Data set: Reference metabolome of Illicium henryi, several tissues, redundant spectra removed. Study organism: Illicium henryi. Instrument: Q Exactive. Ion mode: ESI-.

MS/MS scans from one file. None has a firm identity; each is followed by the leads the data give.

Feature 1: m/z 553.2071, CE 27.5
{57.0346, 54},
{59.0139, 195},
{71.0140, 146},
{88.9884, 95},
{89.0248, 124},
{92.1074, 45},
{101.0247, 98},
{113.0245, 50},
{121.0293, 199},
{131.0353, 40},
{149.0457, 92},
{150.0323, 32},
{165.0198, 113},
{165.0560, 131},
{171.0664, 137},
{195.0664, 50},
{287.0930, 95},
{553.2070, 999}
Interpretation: Formula candidates: C30H33O10-, score 0.84. If C30H33O10-: fragment formulas: 287.0930 C16H15O5-, 195.0664 C10H11O4-, 171.0664 C8H11O4-, 165.0560 C9H9O3-, 165.0198 C8H5O4-, 149.0457 C5H9O5-, 131.0353 C5H7O4-, 121.0293 C7H5O2-, 113.0245 C5H5O3-, 101.0247 C4H5O3-, 89.0248 C3H5O3-, 88.9884 C2HO4-, 71.0140 C3H3O2-, 59.0139 C2H3O2-, 57.0346 C3H5O-.

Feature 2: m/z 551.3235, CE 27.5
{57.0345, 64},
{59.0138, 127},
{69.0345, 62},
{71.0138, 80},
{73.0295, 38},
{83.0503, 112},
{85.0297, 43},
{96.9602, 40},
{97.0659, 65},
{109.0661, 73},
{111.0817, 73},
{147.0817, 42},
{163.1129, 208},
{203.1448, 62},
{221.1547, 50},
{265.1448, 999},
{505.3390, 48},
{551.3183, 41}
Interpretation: Formula candidates: C30H47O9-, score 0.61; C31H43N4O5-, score 0.12. If C30H47O9-: assigned ions: 265.1448 C15H21O4-, 221.1547 C14H21O2-, 203.1448 C14H19O-, 163.1129 C11H15O-, 147.0817 C10H11O-, 111.0817 C7H11O-, 109.0661 C7H9O-, 97.0659 C6H9O-, 85.0297 C4H5O2-, 83.0503 C5H7O-, 71.0138 C3H3O2-, 69.0345 C4H5O-, 59.0138 C2H3O2-, 57.0345 C3H5O-.

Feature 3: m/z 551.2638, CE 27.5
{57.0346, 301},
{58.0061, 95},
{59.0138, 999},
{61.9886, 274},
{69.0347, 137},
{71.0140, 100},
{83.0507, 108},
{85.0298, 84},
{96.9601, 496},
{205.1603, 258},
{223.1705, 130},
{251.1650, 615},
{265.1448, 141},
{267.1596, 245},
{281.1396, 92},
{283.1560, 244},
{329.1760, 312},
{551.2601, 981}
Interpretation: Small ions: 85.0298 C4H5O2-, 83.0507 C5H7O-, 71.0140 C3H3O2-, 69.0347 C4H5O-, 59.0138 C2H3O2-, 57.0346 C3H5O-.
